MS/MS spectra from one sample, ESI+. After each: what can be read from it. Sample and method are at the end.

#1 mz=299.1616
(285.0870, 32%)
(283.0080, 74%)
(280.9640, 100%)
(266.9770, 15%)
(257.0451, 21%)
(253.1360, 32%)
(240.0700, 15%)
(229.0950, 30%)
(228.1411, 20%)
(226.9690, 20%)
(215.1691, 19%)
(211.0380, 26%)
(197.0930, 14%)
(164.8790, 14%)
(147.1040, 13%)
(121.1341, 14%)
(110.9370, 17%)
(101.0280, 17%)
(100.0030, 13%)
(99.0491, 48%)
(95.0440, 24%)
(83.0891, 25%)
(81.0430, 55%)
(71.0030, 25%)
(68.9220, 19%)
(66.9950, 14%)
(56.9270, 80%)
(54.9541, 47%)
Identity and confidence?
Best ion formula, uncertain: C17H24NaO3+. Another ion of the same compound would help confirm this. Eluted at 59.5 min.

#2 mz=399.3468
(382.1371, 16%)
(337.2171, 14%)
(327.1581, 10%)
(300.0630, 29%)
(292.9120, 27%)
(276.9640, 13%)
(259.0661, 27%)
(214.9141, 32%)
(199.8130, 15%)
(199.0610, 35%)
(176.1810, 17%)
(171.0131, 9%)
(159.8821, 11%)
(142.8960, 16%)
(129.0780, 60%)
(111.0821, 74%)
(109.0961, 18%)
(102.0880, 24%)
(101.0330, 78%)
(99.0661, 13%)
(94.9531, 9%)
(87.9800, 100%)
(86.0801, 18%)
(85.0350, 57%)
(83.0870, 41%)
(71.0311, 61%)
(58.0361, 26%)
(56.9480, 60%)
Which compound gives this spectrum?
Best ion formula, uncertain: C24H47O4+. Some main peaks are unassigned, so the spectrum may be mixed. Eluted at 59.5 min.

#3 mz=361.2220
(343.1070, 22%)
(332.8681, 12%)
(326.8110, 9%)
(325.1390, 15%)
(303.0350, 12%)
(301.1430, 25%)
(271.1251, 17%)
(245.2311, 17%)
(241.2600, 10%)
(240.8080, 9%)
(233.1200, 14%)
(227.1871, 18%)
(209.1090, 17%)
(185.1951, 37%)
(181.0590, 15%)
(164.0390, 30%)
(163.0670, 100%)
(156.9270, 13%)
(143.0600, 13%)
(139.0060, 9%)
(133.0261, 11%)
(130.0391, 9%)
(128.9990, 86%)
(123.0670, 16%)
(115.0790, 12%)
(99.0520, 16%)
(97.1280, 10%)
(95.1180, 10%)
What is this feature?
No confident match or formula. Eluted at 59.5 min.

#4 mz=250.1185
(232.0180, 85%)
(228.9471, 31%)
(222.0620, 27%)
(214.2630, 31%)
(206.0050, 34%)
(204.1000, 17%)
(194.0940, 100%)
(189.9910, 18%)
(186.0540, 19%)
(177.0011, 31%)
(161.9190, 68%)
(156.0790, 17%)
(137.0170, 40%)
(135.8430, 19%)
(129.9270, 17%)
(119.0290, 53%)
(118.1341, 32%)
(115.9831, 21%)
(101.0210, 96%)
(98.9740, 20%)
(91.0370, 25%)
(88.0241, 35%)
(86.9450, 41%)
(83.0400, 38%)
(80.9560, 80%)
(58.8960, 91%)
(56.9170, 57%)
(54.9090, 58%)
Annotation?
Best ion formula, uncertain: C12H16N3O3+. Some main peaks are unassigned, so the spectrum may be mixed. Eluted at 59.6 min.

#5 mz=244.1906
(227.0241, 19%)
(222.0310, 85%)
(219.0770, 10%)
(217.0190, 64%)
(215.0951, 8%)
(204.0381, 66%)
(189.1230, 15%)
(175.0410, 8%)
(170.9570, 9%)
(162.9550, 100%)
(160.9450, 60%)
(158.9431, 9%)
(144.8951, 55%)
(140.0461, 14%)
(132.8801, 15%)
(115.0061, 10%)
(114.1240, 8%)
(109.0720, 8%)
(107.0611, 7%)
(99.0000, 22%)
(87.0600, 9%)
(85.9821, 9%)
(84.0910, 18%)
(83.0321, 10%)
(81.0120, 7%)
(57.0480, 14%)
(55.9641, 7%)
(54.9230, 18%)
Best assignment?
Best ion formula, uncertain: C13H26NO3+. Some main peaks are unassigned, so the spectrum may be mixed. Eluted at 59.6 min.

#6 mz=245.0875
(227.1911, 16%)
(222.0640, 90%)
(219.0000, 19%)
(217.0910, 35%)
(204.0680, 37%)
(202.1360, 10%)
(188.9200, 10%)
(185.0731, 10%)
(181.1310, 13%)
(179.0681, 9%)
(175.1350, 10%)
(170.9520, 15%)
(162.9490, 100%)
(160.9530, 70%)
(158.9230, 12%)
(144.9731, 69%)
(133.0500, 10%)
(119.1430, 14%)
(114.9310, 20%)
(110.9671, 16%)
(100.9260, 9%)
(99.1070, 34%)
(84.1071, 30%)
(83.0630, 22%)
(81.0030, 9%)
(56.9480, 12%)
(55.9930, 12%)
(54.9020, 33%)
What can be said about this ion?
Neutral losses: CO to 217.0910. Eluted at 59.6 min.

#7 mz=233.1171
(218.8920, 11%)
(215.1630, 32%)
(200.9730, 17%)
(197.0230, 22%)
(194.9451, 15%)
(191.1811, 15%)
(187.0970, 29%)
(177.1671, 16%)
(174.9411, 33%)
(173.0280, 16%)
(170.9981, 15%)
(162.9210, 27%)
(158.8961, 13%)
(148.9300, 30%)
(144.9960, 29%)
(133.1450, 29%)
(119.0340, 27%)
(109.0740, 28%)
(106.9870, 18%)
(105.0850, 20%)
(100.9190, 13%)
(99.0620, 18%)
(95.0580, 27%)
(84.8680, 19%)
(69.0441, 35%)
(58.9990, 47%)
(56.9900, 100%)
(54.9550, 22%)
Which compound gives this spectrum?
Best ion formula, uncertain: C14H17O3+. Another ion of the same compound would help confirm this. Some main peaks are unassigned, so the spectrum may be mixed. Eluted at 59.6 min.

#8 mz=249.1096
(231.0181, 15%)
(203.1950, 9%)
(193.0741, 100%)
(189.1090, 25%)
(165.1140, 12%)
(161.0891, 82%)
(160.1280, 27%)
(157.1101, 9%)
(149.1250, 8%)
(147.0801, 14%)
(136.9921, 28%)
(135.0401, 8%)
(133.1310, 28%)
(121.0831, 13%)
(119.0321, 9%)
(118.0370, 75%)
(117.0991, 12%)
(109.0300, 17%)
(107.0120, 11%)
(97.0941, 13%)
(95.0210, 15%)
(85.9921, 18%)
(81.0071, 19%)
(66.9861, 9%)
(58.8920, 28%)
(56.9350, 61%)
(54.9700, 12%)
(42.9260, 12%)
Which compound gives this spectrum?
The ion is C12H18NaO4+. Another ion of the same compound would help confirm this. Some main peaks are unassigned, so the spectrum may be mixed. Eluted at 59.6 min.

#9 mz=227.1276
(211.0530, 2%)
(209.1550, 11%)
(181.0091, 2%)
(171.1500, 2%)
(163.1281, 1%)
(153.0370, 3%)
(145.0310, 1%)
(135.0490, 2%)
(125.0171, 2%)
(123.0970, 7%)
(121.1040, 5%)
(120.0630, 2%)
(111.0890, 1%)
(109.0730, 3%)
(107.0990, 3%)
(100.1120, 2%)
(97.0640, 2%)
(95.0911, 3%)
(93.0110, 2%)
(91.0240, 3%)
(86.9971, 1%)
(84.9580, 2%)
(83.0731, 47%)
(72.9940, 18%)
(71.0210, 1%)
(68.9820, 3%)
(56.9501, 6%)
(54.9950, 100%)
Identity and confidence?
The ion is C12H19O4+. This scan alone may not settle the call. Some main peaks are unassigned, so the spectrum may be mixed. Eluted at 59.5 min.

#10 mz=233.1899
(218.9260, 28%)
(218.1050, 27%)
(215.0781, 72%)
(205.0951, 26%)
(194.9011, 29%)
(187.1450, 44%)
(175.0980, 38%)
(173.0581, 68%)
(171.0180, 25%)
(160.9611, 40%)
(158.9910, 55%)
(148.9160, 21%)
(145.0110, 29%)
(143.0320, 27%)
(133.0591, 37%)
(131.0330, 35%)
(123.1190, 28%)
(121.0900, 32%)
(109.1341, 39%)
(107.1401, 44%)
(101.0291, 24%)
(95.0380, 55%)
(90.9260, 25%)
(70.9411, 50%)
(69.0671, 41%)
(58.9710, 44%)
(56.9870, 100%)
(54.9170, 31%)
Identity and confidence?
Best ion formula, uncertain: C16H25O+. Some main peaks are unassigned, so the spectrum may be mixed. Eluted at 59.5 min.

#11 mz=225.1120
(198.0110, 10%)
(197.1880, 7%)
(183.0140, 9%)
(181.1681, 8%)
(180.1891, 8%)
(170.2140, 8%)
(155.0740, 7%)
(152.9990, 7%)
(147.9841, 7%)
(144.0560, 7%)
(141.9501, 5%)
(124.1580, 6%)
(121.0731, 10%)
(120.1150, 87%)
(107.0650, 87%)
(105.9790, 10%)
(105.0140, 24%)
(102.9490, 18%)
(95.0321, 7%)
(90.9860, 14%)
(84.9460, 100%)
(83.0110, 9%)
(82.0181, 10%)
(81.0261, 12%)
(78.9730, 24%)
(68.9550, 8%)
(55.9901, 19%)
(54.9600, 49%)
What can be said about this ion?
The ion is C12H17O4+. This scan alone may not settle the call. Some main peaks are unassigned, so the spectrum may be mixed. Eluted at 59.6 min.

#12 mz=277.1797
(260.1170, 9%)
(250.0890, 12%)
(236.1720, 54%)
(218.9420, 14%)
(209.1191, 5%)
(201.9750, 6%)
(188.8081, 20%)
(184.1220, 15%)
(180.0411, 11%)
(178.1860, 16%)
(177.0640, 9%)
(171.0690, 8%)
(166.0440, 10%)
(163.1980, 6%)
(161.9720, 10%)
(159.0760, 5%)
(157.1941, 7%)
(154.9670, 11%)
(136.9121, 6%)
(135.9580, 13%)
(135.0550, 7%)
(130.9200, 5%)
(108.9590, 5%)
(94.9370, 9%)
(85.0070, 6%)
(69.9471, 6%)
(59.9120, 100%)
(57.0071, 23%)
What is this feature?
Best ion formula, uncertain: C17H25O3+. This scan alone may not settle the call. Some main peaks are unassigned, so the spectrum may be mixed. Eluted at 59.5 min.

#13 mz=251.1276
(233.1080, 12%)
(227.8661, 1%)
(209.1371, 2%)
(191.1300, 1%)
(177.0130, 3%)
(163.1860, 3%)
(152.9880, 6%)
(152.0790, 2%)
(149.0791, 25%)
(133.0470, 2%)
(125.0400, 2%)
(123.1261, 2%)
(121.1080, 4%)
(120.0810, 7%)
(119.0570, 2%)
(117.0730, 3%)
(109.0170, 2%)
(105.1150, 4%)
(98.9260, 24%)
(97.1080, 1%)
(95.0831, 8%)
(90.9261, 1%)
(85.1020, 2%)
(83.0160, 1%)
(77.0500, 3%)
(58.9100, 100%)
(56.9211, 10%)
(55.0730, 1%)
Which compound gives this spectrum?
The ion is C14H19O4+. This scan alone may not settle the call. Some main peaks are unassigned, so the spectrum may be mixed. Eluted at 59.6 min.

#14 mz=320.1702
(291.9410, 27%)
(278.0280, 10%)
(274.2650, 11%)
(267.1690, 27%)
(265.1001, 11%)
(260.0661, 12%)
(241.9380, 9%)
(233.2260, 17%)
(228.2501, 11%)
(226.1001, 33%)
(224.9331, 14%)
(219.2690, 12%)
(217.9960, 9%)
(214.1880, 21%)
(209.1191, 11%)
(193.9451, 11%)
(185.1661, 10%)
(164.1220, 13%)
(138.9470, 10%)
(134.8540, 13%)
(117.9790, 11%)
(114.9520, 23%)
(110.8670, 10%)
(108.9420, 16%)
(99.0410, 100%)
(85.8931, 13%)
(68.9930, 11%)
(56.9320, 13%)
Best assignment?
Best ion formula, uncertain: C14H26NO7+. Another ion of the same compound would help confirm this. Some main peaks are unassigned, so the spectrum may be mixed. Eluted at 59.6 min.

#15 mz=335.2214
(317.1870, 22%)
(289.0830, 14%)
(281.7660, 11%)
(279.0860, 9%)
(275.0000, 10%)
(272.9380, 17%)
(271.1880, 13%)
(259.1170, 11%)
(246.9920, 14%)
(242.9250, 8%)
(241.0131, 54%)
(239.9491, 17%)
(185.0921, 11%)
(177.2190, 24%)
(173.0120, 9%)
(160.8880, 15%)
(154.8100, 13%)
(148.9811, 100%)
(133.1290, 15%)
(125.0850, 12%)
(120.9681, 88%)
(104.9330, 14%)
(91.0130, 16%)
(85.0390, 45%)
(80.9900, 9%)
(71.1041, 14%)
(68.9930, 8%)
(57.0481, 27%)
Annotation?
Best ion formula, uncertain: C20H31O4+. Eluted at 59.5 min.

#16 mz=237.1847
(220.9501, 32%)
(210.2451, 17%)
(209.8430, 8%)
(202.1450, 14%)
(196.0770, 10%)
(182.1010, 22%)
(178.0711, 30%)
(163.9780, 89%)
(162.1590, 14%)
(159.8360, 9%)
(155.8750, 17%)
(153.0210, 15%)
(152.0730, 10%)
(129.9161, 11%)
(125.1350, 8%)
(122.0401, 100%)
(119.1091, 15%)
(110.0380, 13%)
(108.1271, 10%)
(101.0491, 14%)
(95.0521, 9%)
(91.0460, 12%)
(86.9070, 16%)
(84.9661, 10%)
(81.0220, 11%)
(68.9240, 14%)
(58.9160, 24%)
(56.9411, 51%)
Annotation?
Best ion formula, uncertain: C15H25O2+. Some main peaks are unassigned, so the spectrum may be mixed. Eluted at 59.6 min.

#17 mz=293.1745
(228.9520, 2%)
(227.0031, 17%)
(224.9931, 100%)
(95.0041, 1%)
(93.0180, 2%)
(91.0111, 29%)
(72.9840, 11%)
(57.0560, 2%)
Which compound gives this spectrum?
Best ion formula, uncertain: C17H25O4+. Another ion of the same compound would help confirm this. Some main peaks are unassigned, so the spectrum may be mixed. Eluted at 59.5 min.

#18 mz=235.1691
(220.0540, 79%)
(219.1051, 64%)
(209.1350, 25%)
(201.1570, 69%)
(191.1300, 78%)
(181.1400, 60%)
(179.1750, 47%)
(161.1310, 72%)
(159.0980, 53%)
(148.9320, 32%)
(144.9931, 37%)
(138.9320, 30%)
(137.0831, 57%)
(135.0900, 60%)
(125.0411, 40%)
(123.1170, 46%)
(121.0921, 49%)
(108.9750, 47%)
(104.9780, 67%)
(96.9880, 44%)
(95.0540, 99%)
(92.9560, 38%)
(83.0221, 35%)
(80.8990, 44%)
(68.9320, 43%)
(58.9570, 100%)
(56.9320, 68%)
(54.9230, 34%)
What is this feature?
Best ion formula, uncertain: C15H23O2+. Some main peaks are unassigned, so the spectrum may be mixed. Eluted at 59.6 min.

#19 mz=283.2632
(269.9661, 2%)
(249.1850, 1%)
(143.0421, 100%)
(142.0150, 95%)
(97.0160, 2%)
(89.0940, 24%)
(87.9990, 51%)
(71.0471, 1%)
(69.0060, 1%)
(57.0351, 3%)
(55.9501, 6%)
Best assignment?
Best ion formula, uncertain: C18H35O2+. Some main peaks are unassigned, so the spectrum may be mixed. Eluted at 59.6 min.

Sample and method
Organism or sample type: Homo sapiens
Instrument: Orbitrap Eclipse
Material: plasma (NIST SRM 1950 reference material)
Method: MS/MS in quadrupole linear ion trap
Study: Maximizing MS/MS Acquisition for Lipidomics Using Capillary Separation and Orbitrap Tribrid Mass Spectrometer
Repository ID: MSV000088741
